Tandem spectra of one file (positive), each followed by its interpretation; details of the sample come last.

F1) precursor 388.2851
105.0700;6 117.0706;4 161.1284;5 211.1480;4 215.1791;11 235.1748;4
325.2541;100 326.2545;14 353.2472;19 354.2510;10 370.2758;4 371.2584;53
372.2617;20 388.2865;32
Mass differences fit NH3 to 371.2584, H2O + NH3 to 353.2472. By mass alone: 105.0700 C8H9+. No formula scored well. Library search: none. tR 205 s.

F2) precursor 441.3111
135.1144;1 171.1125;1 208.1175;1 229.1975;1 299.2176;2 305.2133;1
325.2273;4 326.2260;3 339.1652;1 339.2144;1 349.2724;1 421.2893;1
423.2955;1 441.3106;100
Ion formula probably C27H41N2O3+. tR 228 s.

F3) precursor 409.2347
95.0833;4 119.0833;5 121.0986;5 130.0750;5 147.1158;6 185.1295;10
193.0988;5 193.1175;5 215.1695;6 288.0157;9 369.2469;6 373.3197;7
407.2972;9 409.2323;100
Ion formula probably C24H34NaO4+. tR 218 s.

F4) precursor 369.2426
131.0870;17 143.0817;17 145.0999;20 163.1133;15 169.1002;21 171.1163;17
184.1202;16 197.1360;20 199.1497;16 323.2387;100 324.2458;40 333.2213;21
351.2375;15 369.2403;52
Ion formula probably C24H33O3+. tR 217 s.

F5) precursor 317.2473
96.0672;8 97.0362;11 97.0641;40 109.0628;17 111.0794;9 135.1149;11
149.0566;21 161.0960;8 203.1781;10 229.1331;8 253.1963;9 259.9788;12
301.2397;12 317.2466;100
The ion is C21H33O2+. tR 244 s.

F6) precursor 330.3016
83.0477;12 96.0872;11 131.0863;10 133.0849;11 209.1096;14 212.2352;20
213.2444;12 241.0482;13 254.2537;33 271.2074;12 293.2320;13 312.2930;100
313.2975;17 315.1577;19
The ion is C19H40NO3+. A better scan would help confirm this. tR 226 s.

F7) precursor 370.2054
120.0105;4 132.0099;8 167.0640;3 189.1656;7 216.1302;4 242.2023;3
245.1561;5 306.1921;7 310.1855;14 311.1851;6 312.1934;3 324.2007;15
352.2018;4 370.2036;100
Ion formula probably C19H32NO4S+. A better scan would help confirm this. tR 211 s.

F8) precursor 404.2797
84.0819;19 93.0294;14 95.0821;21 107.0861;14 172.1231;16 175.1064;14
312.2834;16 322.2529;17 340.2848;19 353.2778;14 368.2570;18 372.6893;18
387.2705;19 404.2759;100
Ion formula probably C24H38NO4+. tR 225 s.

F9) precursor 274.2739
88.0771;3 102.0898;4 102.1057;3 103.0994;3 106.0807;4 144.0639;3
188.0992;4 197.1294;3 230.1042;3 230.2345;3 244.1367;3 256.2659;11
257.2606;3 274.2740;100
The ion is C16H36NO2+. tR 214 s.

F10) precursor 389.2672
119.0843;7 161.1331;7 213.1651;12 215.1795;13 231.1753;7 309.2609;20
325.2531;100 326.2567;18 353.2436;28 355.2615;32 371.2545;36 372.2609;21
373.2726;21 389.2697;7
The ion is C24H37O4+. A better scan would help confirm this. tR 235 s.

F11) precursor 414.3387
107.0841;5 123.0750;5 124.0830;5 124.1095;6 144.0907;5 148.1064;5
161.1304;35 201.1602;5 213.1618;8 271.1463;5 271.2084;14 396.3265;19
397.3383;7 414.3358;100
Ion formula probably C27H44NO2+. A better scan would help confirm this. tR 211 s.

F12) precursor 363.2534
119.0825;16 145.1003;12 [C11H13+] 299.2368;44 [C21H31O+ (loss of CH2O2 + H2O)] 317.2469;76 [C21H33O2+ (loss of CH2O2)] 318.2418;13 327.2336;9
341.2400;9 345.2433;100 [C22H33O3+ (loss of H2O)] 346.2467;36 359.2186;10 360.2189;13 361.2328;10
361.2877;17 363.2541;27 [C22H35O4+ precursor]
Ion C22H35O4+, likely [M+H]+ of C22H34O4; structure open. Estimated probability 0.78. tR 197 s.

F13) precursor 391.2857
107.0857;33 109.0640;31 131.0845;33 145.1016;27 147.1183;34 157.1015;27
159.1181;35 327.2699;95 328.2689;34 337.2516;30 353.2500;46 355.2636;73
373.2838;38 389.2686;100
Ion formula probably C24H39O4+. tR 220 s.

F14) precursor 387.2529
95.0840;13 119.0877;10 121.0643;100 [C8H9O+] 121.1057;10 122.0692;14 133.1004;18 [C10H13+]
135.0792;12 [C9H11O+] 147.0805;42 [C10H11O+] 159.0809;12 [C11H11O+] 161.0959;14 [C11H13O+] 173.0986;30 235.1713;23
367.2329;27 369.2334;11
Ion C24H35O4+, likely [M+H]+ of C24H34O4; structure open. Likely class: Steroids and steroid derivatives. Estimated probability 0.82. tR 208 s.
Possible structures for C24H34O4 [M+H]+ (probability): 7alpha-Hydroxy-3-oxochola-1,4-dien-24-oic Acid, CC(CCC(=O)O)C1CCC2C3C(O)CC4=CC(=O)C=CC4(C)C3CCC12C (0.14); CC(=O)OCC(C)C1(O)CCC2C3CCC4=CC(=O)C=CC4(C)C3CCC21C (0.10); CC12C=CC(=O)C=C1CCC1C2CCC2(C)C(C(CO)CCC(=O)O)CCC12 (0.08); 12alpha-Hydroxy-3-oxochola-1,4-dien-24-oic Acid, CC(CCC(=O)O)C1CCC2C3CCC4=CC(=O)C=CC4(C)C3CC(O)C12C (0.05); something else (0.63)

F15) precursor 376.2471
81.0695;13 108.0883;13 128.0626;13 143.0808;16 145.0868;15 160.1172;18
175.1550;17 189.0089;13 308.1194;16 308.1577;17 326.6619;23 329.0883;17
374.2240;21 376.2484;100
Ion formula probably C22H34NO4+. tR 201 s.

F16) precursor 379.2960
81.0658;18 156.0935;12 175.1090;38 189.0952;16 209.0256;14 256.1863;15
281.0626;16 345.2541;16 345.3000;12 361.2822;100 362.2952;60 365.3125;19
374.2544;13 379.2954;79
Ion formula probably C22H39N2O3+. A better scan would help confirm this. tR 196 s.

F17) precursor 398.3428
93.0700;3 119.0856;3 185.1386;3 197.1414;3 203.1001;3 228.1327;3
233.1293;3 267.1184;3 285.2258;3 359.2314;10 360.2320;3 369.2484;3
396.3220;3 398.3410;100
Ion formula probably C27H44NO+. A better scan would help confirm this. tR 196 s.

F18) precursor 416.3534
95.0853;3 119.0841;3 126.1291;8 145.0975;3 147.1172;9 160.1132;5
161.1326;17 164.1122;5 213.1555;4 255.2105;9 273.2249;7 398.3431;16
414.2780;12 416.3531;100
Tentatively Tomatidine, CC1CCC2(NC1)OC1CC3C4CCC5CC(O)CCC5(C)C4CCC3(C)C1C2C (C27H45NO2, [M+H]+). tR 203 s.

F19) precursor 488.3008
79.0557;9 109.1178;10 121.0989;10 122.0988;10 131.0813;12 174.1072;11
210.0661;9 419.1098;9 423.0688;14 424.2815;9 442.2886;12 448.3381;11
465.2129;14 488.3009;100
Ion formula probably C28H42NO6+. tR 224 s.

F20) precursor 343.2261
105.0689;6 [C8H9+] 121.0640;100 [C8H9O+] 121.1015;10 [C9H13+] 131.0852;6 [C10H11+] 133.0655;7 135.1149;13
136.1181;5 147.1164;5 [C11H15+] 163.1458;9 173.0985;9 173.1313;7 [C13H17+] 269.1890;8 [C19H25O+ (loss of C3H6O2)]
297.2215;12 [C21H29O+ (loss of CH2O2)] 307.2194;8
Ion C22H31O3+, likely [M+H]+ of C22H30O3; structure open. Likely class: Steroids and steroid derivatives. Estimated probability 0.89. tR 230 s.
Possible structures for C22H30O3 [M+H]+ (probability): 3-oxo-23,24-bisnorchola-1,4-dien-22-oate, CC(C(=O)O)C1CCC2C3CCC4=CC(=O)C=CC4(C)C3CCC12C (0.33); something else (0.67)

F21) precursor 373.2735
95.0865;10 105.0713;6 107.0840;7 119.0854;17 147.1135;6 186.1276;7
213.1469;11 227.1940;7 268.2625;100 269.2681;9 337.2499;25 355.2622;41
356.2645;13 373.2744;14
The ion is C24H37O3+. tR 245 s.

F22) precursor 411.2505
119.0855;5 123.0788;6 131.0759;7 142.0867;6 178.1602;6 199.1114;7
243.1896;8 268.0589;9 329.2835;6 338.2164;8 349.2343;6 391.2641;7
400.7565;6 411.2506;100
Ion formula probably C24H36NaO4+. tR 238 s.

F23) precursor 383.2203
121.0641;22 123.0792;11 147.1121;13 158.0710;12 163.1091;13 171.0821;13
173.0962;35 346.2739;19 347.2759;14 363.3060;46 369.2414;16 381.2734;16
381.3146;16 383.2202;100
The ion is C22H32NaO4+. This ion alone may not settle the call. tR 207 s.

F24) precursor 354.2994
83.0484;4 109.0995;5 236.2374;43 [C16H30N+] 237.2490;4 264.1698;4 278.2436;4
294.2397;7 317.2513;4 334.2706;4 336.2885;100 [C21H38NO2+ (loss of H2O)] 337.2961;28 352.2626;5
352.2933;7 354.2987;15 [C21H40NO3+ precursor]
Ion C21H40NO3+, likely [M+H]+ of C21H39NO3; structure open. A better scan would help confirm this. Estimated probability 0.73. tR 223 s.

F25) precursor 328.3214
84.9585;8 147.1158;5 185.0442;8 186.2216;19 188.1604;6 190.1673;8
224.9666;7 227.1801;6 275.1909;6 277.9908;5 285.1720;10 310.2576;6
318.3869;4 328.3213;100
The ion is C20H42NO2+. tR 223 s.

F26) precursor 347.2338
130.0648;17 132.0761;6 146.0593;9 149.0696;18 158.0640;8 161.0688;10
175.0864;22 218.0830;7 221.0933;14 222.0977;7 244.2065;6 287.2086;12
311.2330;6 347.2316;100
Ion formula probably C20H31N2O3+. tR 215 s.

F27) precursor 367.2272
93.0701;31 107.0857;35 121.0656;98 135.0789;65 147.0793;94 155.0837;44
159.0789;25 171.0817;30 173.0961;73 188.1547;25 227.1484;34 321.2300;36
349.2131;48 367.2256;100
The ion is C24H31O3+. tR 209 s.

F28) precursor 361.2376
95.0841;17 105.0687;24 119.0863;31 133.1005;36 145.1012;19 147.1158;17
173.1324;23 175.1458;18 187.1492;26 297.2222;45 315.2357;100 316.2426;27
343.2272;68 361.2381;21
The ion is C22H33O4+. A better scan would help confirm this. tR 209 s.

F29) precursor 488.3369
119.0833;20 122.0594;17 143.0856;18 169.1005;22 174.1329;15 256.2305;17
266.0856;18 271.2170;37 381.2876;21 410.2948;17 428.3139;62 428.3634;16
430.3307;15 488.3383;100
Ion formula probably C29H46NO5+. tR 197 s.

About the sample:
Sample origin: Homo sapiens
Instrument: maXis
Clinical group: liver cirrhosis
Extract: methanol-water (1:1)
Material: feces
Method: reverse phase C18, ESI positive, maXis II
Dataset: twin study
Tags: fecal, NAFLD, twins
